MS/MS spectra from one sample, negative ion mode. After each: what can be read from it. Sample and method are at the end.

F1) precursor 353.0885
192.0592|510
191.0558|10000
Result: Likely Chlorogenic Acid, O=C(C=Cc1ccc(O)c(O)c1)OC1CC(O)(C(=O)O)CC(O)C1O (C16H18O9, [M-H]-). Class: Organooxygen compounds. Collision energy 27.5.
Assigned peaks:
  191.0558 C7H11O6- quinate
Possible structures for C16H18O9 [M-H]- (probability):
  0.90 Chlorogenic Acid, O=C(C=Cc1ccc(O)c(O)c1)OC1CC(O)(C(=O)O)CC(O)C1O
  0.10 something else

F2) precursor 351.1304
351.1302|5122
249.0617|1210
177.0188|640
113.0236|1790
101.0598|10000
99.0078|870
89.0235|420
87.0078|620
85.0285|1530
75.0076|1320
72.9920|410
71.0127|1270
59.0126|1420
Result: Tentative formulas, best first: C15H19N4O6-, score 0.27. Collision energy 27.5.

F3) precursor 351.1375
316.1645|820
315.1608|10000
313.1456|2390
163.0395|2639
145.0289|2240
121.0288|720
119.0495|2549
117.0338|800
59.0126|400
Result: Tentative composition C19H24ClO4-. Collision energy 27.5.
Assigned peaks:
  315.1608 C19H23O4-
  163.0395 C9H7O3-
  145.0289 C9H5O2-
  121.0288 C7H5O2-
  119.0495 C8H7O-
  117.0338 C8H5O-

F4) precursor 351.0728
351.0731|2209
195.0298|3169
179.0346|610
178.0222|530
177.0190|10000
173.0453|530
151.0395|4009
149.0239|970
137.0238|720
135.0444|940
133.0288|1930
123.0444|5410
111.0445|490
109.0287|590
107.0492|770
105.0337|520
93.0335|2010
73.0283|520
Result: Tentative composition C16H15O9-. Collision energy 27.5.
Assigned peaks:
  351.0731 C16H15O9- precursor
  195.0298 C9H7O5-
  179.0346 C9H7O4-
  177.0190 C9H5O4-
  173.0453 C7H9O5-
  151.0395 C8H7O3-
  149.0239 C8H5O3-
  137.0238 C7H5O3-
  135.0444 C8H7O2-
  133.0288 C8H5O2-
  123.0444 C7H7O2-
  111.0445 C6H7O2-
  109.0287 C6H5O2-

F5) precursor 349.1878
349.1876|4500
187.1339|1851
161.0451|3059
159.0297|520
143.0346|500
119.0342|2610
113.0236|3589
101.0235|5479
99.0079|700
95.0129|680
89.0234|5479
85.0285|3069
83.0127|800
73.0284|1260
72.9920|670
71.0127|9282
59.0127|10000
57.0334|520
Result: Tentative formulas, best first: C17H25N4O4-, score 0.36. Collision energy 27.5.

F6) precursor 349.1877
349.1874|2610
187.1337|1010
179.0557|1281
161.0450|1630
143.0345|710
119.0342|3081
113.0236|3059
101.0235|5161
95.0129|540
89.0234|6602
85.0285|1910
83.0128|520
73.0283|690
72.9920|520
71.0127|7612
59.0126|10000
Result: Tentative formulas, best first: C17H25N4O4-, score 0.32. Collision energy 27.5.

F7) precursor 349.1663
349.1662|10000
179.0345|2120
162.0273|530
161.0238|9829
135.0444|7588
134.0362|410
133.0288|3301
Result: No confident match or formula. Collision energy 27.5.

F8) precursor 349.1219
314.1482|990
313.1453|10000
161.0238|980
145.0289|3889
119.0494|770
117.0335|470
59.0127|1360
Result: Tentative composition C19H22ClO4-. Collision energy 27.5.
Assigned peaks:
  313.1453 C19H21O4-
  161.0238 C9H5O3-
  145.0289 C9H5O2-
  119.0494 C8H7O-

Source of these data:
Organism listed for the study: Michelia maudiae
Instrument: Q Exactive
Data set: Reference metabolome of Michelia maudiae, several tissues, redundant spectra removed
